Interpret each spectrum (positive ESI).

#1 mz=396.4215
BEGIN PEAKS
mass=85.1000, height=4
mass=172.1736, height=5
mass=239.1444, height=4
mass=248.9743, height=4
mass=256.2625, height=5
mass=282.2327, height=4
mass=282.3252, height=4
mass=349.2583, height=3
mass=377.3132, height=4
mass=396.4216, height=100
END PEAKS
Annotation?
Tentative composition C26H54NO+. This scan alone may not settle the call. tR 9.4 min.

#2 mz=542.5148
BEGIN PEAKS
mass=240.2682, height=13 [C16H34N+]
mass=252.2664, height=37 [C17H34N+]
mass=270.2800, height=47
mass=271.2814, height=14
mass=272.2632, height=9
mass=506.4928, height=15 [C33H64NO2+ loss of 2 H2O]
mass=524.5022, height=83 [C33H66NO3+ loss of H2O]
mass=525.5027, height=22
mass=540.5369, height=12
mass=542.5165, height=100 [C33H68NO4+ precursor]
END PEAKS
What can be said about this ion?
Likely the lipid Cer 33:0;O3 (C33H67NO4, [M+H]+). This scan alone may not settle the call. (p = 0.70). tR 9.4 min.

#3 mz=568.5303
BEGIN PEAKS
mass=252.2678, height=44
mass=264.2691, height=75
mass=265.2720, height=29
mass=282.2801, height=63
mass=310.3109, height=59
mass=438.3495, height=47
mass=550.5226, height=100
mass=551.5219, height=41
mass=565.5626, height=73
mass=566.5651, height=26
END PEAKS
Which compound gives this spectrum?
Composition C35H70NO4+; not identified further. tR 9.4 min.

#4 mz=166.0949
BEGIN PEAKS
mass=84.0436, height=5 [C4H6NO+ loss of C4H6N2]
mass=109.0646, height=2
mass=124.0871, height=68 [C6H10N3+ loss of C2H2O]
mass=125.0878, height=4
mass=126.0932, height=3
mass=148.0836, height=5
mass=149.0700, height=2
mass=150.1114, height=3
mass=166.0970, height=100 [C8H12N3O+ precursor]
END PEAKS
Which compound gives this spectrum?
Likely formula C8H11N3O ([M+H]+, ion C8H12N3O+). (p = 0.87). tR 9.4 min.
Candidates for C8H11N3O [M+H]+, with the chance of each: CC(=O)Nc1ccc(C)c(N)n1 (in silico): 0.08; CC(=O)Nc1cc(C)cc(N)n1 (in silico): 0.04; CC(=O)Nc1nc(N)ccc1C (in silico): 0.03; not listed: 0.85

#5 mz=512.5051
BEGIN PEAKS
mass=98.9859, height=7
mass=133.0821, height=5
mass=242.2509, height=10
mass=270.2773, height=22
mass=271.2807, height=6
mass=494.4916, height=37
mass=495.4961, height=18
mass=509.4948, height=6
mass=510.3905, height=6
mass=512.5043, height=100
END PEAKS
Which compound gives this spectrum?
Likely formula C32H65NO3 ([M+H]+, ion C32H66NO3+). tR 9.5 min.

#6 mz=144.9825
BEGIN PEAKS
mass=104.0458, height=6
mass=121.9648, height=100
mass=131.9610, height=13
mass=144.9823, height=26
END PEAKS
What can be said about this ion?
Likely inorganic or metal-containing ion. (p = 0.80). tR 9.5 min.

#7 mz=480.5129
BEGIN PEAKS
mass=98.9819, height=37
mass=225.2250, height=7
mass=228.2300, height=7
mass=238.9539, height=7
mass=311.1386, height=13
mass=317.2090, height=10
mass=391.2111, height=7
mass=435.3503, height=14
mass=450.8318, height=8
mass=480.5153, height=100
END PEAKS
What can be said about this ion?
Tentative composition C32H66NO+. This scan alone may not settle the call. tR 9.5 min.

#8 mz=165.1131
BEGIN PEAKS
mass=95.0619, height=4
mass=107.9300, height=6
mass=108.0461, height=5
mass=123.0923, height=6
mass=124.0857, height=100 [C6H10N3+ loss of C2H3N]
mass=125.0694, height=7
mass=137.0858, height=4
mass=147.0961, height=7
mass=148.0908, height=11
mass=165.1127, height=49 [C8H13N4+ precursor]
END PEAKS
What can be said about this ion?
Composition C8H13N4+; not identified further. This scan alone may not settle the call. (p = 0.95). tR 9.5 min.

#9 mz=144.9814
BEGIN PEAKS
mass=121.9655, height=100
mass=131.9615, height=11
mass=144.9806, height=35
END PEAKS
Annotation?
Likely inorganic or metal-containing ion. (p = 0.80). tR 9.5 min.

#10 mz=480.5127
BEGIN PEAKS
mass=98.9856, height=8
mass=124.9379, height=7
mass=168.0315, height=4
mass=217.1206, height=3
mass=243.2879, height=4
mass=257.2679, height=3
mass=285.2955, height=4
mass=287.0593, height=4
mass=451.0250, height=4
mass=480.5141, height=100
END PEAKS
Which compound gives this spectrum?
Tentative composition C32H66NO+. This scan alone may not settle the call. tR 9.5 min.

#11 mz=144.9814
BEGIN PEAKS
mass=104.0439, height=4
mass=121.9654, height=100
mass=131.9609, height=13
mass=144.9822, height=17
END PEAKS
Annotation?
Likely inorganic or metal-containing ion. (p = 0.80). tR 9.5 min.

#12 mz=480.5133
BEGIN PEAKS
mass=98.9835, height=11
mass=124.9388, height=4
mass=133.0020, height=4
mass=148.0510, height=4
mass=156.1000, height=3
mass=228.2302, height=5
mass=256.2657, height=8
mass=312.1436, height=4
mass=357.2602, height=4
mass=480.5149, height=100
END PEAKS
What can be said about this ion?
Tentative composition C32H66NO+. This scan alone may not settle the call. tR 9.5 min.

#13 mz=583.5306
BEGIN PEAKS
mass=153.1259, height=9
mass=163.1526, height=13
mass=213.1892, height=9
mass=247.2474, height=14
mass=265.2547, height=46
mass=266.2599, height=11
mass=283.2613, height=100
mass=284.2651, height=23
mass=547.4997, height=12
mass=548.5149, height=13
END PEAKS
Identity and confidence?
Composition C36H71O5+; not identified further. This scan alone may not settle the call. tR 9.5 min.

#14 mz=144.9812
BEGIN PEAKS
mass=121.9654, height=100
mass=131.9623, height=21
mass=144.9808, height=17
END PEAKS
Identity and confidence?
Likely inorganic or metal-containing ion. (p = 0.80). tR 9.5 min.

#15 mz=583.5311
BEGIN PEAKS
mass=117.0904, height=5 [C6H13O2+]
mass=135.1180, height=5
mass=139.1119, height=6 [C9H15O+]
mass=177.1677, height=5
mass=247.2422, height=8 [C18H31+]
mass=265.2518, height=48 [C18H33O+]
mass=266.2613, height=14
mass=283.2619, height=100 [C18H35O2+]
mass=284.2648, height=23
mass=529.4971, height=5 [C36H65O2+ loss of 3 H2O]
END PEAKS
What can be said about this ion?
Likely formula C36H70O5 ([M+H]+, ion C36H71O5+). Likely class: Fatty Acyls. (p = 0.80). tR 9.6 min.
Candidates for C36H70O5 [M+H]+, with the chance of each: 12-(12-hydroxyoctadecanoyloxy)octadecanoic acid, CCCCCCC(O)CCCCCCCCCCC(=O)OC(CCCCCC)CCCCCCCCCCC(=O)O: 0.16; 12-(7-hydroxyoctadecanoyloxy)octadecanoic acid, CCCCCCCCCCCC(O)CCCCCC(=O)OC(CCCCCC)CCCCCCCCCCC(=O)O: 0.10; not listed: 0.74

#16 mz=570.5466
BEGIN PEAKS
mass=254.2835, height=8 [C17H36N+]
mass=266.2893, height=13
mass=284.2975, height=18
mass=302.3113, height=8
mass=534.5279, height=9
mass=552.5364, height=48 [C35H70NO3+ loss of H2O]
mass=553.5377, height=21
mass=554.5389, height=8
mass=568.5296, height=8
mass=570.5452, height=100 [C35H72NO4+ precursor]
END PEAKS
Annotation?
Tentatively the lipid Cer 35:0;O3 (C35H71NO4, [M+H]+). This scan alone may not settle the call. (p = 0.69). tR 9.6 min.

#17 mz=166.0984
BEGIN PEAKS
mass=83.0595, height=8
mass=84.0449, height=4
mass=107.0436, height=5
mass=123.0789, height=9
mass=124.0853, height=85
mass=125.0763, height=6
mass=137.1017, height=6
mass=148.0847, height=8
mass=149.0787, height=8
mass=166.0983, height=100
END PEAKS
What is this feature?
Composition C8H12N3O+; not identified further. This scan alone may not settle the call. tR 9.6 min.

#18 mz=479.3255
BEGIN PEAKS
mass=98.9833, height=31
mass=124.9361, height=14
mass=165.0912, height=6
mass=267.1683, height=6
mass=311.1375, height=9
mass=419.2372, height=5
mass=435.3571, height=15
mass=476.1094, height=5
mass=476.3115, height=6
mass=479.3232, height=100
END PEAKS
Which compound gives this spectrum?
Small ions: 165.0912 C10H13O2+. tR 9.6 min.

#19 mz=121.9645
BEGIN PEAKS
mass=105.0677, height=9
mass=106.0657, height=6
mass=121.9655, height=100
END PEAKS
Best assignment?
Likely inorganic or metal-containing ion. This scan alone may not settle the call. (p = 0.68). tR 9.6 min.

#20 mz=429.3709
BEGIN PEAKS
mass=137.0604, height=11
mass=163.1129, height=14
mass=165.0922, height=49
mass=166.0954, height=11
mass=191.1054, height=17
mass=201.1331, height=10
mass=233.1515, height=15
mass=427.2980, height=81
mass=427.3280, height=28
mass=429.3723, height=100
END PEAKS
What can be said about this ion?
Composition C29H49O2+; not identified further. This scan alone may not settle the call. tR 9.7 min.

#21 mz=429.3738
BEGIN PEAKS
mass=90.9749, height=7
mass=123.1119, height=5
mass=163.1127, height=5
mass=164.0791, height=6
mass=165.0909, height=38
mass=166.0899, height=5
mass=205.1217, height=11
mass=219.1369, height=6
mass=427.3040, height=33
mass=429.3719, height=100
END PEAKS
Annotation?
Tentative composition C29H49O2+. tR 9.7 min.

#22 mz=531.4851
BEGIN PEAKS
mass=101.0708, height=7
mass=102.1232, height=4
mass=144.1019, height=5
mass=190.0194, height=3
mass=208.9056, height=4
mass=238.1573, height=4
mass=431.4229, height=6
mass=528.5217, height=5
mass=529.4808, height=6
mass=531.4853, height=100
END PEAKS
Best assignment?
Tentative composition C32H64N2NaO2+. Another ion of the same compound would help confirm this. tR 9.7 min.

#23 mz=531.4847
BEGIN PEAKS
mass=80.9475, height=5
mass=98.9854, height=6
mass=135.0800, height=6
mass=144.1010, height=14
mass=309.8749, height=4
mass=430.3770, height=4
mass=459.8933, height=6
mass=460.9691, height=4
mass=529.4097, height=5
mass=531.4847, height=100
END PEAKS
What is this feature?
Tentative composition C32H64N2NaO2+. Another ion of the same compound would help confirm this. tR 9.7 min.

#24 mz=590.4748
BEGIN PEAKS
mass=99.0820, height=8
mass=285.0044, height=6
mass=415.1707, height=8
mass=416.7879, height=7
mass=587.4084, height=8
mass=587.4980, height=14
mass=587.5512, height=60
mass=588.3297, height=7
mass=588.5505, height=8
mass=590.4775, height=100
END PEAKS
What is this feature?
Tentative composition C34H65NNaO5+. Another ion of the same compound would help confirm this. tR 9.7 min.

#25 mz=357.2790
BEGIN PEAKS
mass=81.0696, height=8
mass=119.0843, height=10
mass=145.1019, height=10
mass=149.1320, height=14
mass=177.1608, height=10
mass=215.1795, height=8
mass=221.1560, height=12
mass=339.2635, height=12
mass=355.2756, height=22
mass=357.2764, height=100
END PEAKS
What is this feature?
Tentative composition C24H37O2+. tR 9.7 min.

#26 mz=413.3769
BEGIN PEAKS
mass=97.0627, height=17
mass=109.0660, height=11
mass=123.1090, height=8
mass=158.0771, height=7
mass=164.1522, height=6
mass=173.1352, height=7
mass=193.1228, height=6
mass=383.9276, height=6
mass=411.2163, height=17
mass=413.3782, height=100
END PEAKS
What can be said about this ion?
Tentative composition C29H49O+. tR 9.9 min.

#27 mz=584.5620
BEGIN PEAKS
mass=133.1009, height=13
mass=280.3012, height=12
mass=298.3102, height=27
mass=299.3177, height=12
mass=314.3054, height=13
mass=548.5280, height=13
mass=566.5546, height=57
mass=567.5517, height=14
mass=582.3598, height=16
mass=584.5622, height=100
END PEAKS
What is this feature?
Tentative composition C36H74NO4+. tR 9.9 min.

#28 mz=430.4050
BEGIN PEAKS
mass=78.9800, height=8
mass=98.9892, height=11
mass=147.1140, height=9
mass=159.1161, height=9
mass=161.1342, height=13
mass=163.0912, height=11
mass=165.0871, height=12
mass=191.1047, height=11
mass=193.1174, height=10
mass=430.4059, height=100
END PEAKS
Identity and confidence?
Tentative composition C29H52NO+. This scan alone may not settle the call. tR 10.0 min.

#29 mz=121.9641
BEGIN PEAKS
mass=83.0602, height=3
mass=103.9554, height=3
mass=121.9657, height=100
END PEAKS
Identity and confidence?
Likely inorganic or metal-containing ion. This scan alone may not settle the call. (p = 0.56). tR 10.0 min.

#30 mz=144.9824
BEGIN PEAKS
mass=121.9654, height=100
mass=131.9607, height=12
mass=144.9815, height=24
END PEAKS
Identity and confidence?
Likely inorganic or metal-containing ion. (p = 0.80). tR 10.1 min.

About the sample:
Species: Homo sapiens
Instrument: maXis impact HD
This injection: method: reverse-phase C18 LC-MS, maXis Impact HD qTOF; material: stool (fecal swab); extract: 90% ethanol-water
Project: American Gut Phase 1 - Metabolomics
Repository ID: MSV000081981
